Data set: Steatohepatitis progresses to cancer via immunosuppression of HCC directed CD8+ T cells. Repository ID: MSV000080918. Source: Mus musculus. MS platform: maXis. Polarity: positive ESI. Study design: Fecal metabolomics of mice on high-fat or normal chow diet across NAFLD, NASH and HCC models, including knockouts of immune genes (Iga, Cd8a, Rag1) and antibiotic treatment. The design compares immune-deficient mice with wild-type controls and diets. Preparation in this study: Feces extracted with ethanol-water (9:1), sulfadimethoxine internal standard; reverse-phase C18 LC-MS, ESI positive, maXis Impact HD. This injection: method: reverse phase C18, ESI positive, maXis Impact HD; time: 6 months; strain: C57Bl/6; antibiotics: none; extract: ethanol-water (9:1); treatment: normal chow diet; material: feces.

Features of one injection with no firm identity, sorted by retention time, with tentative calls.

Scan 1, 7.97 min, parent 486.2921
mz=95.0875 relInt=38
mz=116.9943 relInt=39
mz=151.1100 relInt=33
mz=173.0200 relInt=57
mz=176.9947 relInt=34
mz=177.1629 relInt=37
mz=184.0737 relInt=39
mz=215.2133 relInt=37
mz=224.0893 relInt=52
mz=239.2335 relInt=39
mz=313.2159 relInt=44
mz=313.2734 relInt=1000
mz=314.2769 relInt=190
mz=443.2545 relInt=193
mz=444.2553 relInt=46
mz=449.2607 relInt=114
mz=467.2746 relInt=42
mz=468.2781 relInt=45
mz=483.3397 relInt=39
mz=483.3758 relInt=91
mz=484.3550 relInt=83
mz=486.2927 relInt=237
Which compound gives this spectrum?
Best ion formula, uncertain: C22H46O9P+. What was isolated is the M+1 isotope of that ion.

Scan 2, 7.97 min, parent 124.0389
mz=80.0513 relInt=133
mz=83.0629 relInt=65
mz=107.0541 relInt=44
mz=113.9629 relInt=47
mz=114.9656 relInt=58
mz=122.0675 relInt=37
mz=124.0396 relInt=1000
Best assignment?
The ion is C6H6NO2+. This scan alone may not settle the call.

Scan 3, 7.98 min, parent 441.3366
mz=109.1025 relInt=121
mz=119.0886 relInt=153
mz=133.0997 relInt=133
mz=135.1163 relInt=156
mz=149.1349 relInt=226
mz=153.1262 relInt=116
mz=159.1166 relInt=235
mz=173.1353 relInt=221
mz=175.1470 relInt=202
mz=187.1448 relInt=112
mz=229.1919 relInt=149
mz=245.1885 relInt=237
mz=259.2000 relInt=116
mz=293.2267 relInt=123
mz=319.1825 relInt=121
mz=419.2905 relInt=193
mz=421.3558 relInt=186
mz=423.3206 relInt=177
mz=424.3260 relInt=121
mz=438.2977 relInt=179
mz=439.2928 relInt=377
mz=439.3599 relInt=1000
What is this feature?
Best ion formula, uncertain: C29H45O3+. This scan alone may not settle the call. Some main peaks are unassigned, so the spectrum may be mixed.

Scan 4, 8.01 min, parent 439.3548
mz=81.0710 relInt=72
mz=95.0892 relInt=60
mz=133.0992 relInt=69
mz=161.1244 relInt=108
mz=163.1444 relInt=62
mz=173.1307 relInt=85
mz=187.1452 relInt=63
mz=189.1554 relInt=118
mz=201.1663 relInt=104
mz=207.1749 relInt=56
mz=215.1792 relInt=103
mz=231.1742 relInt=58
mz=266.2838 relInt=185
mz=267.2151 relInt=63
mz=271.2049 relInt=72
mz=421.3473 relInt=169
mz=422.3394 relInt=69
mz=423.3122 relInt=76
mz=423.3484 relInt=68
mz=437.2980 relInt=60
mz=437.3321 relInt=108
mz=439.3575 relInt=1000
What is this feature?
Best ion formula, uncertain: C30H47O2+.

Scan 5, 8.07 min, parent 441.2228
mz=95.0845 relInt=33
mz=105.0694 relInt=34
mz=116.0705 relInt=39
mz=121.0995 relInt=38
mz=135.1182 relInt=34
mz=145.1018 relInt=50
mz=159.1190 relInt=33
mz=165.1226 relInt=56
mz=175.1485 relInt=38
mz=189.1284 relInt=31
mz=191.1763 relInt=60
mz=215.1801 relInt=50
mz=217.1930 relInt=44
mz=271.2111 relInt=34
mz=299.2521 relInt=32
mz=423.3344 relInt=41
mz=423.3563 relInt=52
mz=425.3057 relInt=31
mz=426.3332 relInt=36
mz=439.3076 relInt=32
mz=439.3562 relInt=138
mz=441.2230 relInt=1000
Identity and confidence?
Best ion formula, uncertain: C24H34NaO6+. This scan alone may not settle the call.

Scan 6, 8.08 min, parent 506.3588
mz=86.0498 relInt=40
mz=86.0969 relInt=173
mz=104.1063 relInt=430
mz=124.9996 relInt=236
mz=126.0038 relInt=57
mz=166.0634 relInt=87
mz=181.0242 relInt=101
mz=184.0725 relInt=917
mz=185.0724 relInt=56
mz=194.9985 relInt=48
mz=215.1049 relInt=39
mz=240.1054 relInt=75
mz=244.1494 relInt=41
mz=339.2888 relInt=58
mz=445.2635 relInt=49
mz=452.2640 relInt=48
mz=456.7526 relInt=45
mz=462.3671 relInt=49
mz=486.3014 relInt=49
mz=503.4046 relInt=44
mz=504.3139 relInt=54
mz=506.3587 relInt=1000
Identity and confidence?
Likely the lipid LPC O-18:2 (C26H52NO6P, [M+H]+).
Peaks: 506.3587 = C26H53NO6P+ (precursor); 462.3671 = C25H53NO4P+ loss of CO2; 339.2888 = C21H39O3+; 184.0725 = C5H15NO4P+; 181.0242 = C5H10O5P+; 124.9996 = C2H6O4P+; 104.1063 = C5H14NO+; 86.0969 = C5H12N+

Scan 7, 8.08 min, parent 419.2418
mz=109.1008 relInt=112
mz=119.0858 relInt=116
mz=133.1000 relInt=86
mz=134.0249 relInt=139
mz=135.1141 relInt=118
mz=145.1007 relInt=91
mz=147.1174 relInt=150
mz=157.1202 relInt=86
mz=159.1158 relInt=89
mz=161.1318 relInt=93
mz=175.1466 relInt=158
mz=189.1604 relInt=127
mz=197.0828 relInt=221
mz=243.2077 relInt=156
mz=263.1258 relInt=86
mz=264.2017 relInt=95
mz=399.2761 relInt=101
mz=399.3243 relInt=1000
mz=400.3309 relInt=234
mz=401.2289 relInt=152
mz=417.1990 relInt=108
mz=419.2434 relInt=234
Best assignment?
Best ion formula, uncertain: C24H35O6+. This scan alone may not settle the call. Some main peaks are unassigned, so the spectrum may be mixed.

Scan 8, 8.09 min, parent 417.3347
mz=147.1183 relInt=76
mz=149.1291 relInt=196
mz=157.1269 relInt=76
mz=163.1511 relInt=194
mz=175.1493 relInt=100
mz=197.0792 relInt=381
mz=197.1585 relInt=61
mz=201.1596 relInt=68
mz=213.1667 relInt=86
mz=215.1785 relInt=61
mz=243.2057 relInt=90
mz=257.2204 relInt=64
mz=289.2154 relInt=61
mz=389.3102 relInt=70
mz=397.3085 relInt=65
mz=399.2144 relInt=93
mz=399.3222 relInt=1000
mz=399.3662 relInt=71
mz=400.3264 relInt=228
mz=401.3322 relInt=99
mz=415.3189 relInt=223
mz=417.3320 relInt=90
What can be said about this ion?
The ion is C27H45O3+.

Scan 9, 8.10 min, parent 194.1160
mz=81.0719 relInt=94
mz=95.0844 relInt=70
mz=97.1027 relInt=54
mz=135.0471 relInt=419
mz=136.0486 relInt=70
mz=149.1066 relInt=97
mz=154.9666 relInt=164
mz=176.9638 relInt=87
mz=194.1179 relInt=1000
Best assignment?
The ion is C11H16NO2+. This scan alone may not settle the call.

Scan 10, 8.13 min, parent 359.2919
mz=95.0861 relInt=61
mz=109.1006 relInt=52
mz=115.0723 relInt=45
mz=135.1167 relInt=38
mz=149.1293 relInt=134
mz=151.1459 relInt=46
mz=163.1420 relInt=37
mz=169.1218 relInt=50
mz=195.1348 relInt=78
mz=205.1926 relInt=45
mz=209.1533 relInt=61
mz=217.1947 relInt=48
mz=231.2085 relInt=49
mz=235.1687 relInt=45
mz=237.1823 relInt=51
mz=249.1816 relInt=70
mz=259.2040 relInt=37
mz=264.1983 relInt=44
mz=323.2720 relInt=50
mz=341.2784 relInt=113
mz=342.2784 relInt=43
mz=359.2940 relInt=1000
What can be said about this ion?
Best ion formula, uncertain: C24H39O2+.
Peaks: 359.2940 = C24H39O2+ (precursor); 323.2720 = C24H35+ loss of 2 H2O; 259.2040 = C18H27O+; 237.1823 = C15H25O2+; 235.1687 = C15H23O2+; 231.2085 = C17H27+; 217.1947 = C16H25+; 209.1533 = C13H21O2+; 205.1926 = C15H25+; 169.1218 = C10H17O2+; 135.1167 = C10H15+; 109.1006 = C8H13+; 95.0861 = C7H11+

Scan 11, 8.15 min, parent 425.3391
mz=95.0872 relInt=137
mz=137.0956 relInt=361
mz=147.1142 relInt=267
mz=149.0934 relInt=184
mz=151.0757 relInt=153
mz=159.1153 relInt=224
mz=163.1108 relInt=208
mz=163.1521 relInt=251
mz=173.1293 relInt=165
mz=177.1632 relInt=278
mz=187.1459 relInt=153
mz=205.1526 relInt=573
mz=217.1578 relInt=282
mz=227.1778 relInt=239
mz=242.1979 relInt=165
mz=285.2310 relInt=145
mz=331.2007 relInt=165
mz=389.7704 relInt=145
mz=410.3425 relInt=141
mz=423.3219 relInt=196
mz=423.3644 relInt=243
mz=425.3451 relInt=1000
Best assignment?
Formula candidates: C24H45N2O4+ (score 0.49, explains 67%).

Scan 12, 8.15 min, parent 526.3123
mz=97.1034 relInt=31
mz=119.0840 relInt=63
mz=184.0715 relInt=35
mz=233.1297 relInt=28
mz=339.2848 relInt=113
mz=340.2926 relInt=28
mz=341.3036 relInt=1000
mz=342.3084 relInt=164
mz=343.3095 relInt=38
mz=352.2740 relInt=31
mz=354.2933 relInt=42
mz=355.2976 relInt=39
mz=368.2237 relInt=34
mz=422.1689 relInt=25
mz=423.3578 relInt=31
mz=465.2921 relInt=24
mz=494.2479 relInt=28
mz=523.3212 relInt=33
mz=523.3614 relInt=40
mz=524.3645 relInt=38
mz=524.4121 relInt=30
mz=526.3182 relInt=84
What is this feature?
Best ion formula, uncertain: C24H49NO9P+. Likely class: Glycerophospholipids.
Peaks: 526.3182 = C24H49NO9P+ (precursor); 341.3036 = C21H41O3+; 119.0840 = C9H11+

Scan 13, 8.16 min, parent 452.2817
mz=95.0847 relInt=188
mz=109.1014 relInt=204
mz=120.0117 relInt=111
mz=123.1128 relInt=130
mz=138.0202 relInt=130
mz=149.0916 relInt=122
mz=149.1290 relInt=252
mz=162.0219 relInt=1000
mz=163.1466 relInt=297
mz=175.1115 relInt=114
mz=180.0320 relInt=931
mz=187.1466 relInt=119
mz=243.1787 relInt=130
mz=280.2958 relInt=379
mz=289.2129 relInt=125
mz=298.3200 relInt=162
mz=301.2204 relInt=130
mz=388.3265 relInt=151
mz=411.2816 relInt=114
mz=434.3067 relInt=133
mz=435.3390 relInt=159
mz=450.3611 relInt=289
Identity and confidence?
Best ion formula, uncertain: C25H42NO4S+.
Ranked candidates for C25H41NO4S [M+H]+: CC(=O)NC(CS(=O)CC=C(C)CCC=C(C)CCC=C(C)CCC=C(C)C)C(=O)O 0.14; not listed 0.86
Peaks: 301.2204 = C17H33O2S+; 289.2129 = C19H29O2+; 243.1787 = C14H27OS+; 187.1466 = C14H19+; 180.0320 = C5H10NO4S+; 175.1115 = C12H15O+; 163.1466 = C12H19+; 162.0219 = C5H8NO3S+; 138.0202 = C3H8NO3S+; 120.0117 = C3H6NO2S+; 109.1014 = C8H13+; 95.0847 = C7H11+

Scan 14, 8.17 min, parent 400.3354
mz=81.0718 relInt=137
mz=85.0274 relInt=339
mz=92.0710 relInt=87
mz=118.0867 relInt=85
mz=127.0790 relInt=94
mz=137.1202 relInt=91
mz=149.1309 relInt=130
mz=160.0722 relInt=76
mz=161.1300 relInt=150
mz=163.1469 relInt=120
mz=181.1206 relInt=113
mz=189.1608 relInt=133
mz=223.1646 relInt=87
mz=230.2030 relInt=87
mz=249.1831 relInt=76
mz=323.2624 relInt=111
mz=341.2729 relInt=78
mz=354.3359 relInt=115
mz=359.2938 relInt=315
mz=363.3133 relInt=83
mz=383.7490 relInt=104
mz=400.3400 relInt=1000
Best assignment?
By mass alone: 118.0867 C5H12NO2+, 92.0710 C3H10NO2+.

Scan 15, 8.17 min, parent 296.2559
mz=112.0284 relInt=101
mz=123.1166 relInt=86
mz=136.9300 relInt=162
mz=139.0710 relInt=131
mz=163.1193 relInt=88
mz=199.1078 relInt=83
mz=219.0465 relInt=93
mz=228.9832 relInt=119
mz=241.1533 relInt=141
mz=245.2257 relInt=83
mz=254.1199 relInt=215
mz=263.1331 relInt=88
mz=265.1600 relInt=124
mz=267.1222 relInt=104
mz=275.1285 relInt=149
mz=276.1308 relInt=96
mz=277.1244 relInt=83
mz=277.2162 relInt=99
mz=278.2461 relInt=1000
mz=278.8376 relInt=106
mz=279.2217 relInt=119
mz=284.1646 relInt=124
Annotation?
Best ion formula, uncertain: C18H34NO2+. Some main peaks are unassigned, so the spectrum may be mixed.
